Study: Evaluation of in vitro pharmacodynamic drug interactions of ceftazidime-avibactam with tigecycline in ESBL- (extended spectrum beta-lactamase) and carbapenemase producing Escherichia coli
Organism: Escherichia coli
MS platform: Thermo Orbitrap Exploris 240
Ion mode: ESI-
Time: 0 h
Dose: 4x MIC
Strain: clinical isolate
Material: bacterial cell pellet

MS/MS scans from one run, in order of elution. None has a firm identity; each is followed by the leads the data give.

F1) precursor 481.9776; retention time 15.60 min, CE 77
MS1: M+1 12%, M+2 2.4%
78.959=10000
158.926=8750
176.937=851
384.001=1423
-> Likely Cytidine triphosphate, Nc1ccn(C2OC(COP(=O)(O)OP(=O)(O)OP(=O)(O)O)C(O)C2O)c(=O)n1 or a close isomer (C9H16N3O14P3, [M-H]-).
Ranked candidates for C9H16N3O14P3 [M-H]-: NC1C(O)C(COP(=O)(O)OP(=O)(O)OP(=O)(O)O)OC1n1ccc(=O)[nH]c1=O 0.13 | Cytidine triphosphate, Nc1ccn(C2OC(COP(=O)(O)OP(=O)(O)OP(=O)(O)O)C(O)C2O)c(=O)n1 0.08 | not listed 0.79
Peak formulas, by exact mass: 384.001 C9H12N3O10P2- (H3PO4 lost) | 78.959 O3P-

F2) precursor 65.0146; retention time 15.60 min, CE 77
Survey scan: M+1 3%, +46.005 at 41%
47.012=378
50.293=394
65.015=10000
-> Ion formula C3HN2-; adduct and structure open. This scan alone may not settle the call.

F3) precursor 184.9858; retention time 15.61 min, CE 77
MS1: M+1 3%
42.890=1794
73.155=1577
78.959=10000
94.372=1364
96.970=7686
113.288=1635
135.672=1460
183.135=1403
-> [M-H]- of C3H7O7P; a weak lead is 3-phosphoglyceric acid, O=C(O)C(O)COP(=O)(O)O or something close to it.
Ranked candidates for C3H7O7P [M-H]-: 3-phosphoglyceric acid, O=C(O)C(O)COP(=O)(O)O 0.45 | 2-phosphoglyceric acid, O=C(O)C(CO)OP(=O)(O)O 0.26 | (3-hydroperoxy-2-oxopropyl) dihydrogen phosphate, O=C(COO)COP(=O)(O)O 0.05 | not listed 0.24
Peak formulas, by exact mass: 96.970 H2O4P- (C3H4O3 lost) | 78.959 O3P-

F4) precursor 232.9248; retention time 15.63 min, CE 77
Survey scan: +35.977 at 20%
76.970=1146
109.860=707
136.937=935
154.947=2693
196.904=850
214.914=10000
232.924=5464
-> Reads as inorganic or metal-containing ion.

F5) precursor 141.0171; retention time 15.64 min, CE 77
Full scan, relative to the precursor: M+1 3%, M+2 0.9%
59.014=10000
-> Best ion formula, uncertain: C4H6NaO4-. Another ion of the same compound would help confirm this.
Peak formulas, by exact mass: 59.014 C2H3O2- (C2H3NaO2 lost)

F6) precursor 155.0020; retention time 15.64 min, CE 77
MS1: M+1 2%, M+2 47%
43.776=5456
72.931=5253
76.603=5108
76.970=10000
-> Best ion formula, uncertain: C3H7O5S-. This scan alone may not settle the call.

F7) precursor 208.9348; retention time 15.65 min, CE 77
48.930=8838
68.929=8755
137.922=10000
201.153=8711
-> Reads as inorganic or metal-containing ion.

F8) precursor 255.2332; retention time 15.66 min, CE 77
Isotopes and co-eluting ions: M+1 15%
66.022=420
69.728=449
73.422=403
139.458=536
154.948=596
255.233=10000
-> Ion formula C16H31O2-; adduct and structure open. This scan alone may not settle the call.

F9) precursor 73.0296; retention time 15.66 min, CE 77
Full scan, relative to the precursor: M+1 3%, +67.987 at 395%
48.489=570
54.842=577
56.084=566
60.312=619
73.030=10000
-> Ion formula C3H5O2-; adduct and structure open. This scan alone may not settle the call.

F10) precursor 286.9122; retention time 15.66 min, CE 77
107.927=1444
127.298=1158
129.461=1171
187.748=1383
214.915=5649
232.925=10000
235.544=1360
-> Reads as inorganic or metal-containing ion. This scan alone may not settle the call.

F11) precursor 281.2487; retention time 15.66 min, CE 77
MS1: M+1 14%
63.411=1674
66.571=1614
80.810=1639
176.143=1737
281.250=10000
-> Ion formula C18H33O2-; adduct and structure open. This scan alone may not settle the call.

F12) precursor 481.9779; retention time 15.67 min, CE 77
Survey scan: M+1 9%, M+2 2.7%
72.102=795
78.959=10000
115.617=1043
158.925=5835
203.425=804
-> [M-H]- of C9H16N3O14P3; best candidate, uncertain: Cytidine triphosphate, Nc1ccn(C2OC(COP(=O)(O)OP(=O)(O)OP(=O)(O)O)C(O)C2O)c(=O)n1.
Ranked candidates for C9H16N3O14P3 [M-H]-: Cytidine triphosphate, Nc1ccn(C2OC(COP(=O)(O)OP(=O)(O)OP(=O)(O)O)C(O)C2O)c(=O)n1 0.51 | Nc1nc(=O)n(C2CC(O)C(CO)O2)cc1OP(=O)(O)OP(=O)(O)OP(=O)(O)O 0.05 | N=c1ccn(C2CC(O)C(COP(=O)(O)OP(=O)(O)OP(=O)(O)O)O2)c(=O)n1O 0.04 | Nc1ccn(C2OC(CO)C(O)C2OP(=O)(O)OP(=O)(O)OP(=O)(O)O)c(=O)n1 0.04 | not listed 0.36
Peak formulas, by exact mass: 78.959 O3P-

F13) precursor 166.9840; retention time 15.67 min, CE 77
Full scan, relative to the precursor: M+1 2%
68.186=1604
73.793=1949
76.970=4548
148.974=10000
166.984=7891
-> Reads as inorganic or metal-containing ion.

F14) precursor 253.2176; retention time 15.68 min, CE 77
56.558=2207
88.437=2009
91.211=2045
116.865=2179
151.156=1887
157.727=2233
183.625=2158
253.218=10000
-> Ion formula C16H29O2-; adduct and structure open. This scan alone may not settle the call. Much of the strong signal is not assigned to this ion. The spectrum may be mixed.

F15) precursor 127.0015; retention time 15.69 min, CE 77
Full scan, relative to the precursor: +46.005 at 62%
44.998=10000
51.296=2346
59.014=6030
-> Reads as salt cluster ion (C3H4O4Na-).

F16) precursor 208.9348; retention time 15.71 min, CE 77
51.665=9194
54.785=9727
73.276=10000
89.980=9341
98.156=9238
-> Best ion formula, uncertain: C5H3Cl2N2OS-. This scan alone may not settle the call. Much of the strong signal is not assigned to this ion.

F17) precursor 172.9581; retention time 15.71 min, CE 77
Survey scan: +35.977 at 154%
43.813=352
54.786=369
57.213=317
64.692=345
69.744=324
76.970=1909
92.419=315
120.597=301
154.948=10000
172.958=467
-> Best ion formula, uncertain: C2H5O5S2-. This scan alone may not settle the call.
Peak formulas, by exact mass: 172.958 precursor | 154.948 C2H3O4S2- (H2O lost) | 76.970 CHO2S- (CH4O3S lost)

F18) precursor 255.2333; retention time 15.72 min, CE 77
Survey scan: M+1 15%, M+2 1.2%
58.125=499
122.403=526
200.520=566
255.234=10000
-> Best ion formula, uncertain: C16H31O2-. This scan alone may not settle the call.

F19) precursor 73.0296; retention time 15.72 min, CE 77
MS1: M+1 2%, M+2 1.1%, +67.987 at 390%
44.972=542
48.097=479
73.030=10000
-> Best ion formula, uncertain: C3H5O2-. This scan alone may not settle the call.

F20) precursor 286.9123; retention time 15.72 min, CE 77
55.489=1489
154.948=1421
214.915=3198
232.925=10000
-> Reads as inorganic or metal-containing ion. This scan alone may not settle the call.

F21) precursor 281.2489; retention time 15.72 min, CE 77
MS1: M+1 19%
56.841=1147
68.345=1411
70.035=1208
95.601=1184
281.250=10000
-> Ion formula C18H33O2-; adduct and structure open. This scan alone may not settle the call.

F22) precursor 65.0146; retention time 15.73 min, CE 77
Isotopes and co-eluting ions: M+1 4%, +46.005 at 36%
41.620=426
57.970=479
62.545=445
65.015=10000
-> Best ion formula, uncertain: C3HN2-. This scan alone may not settle the call.
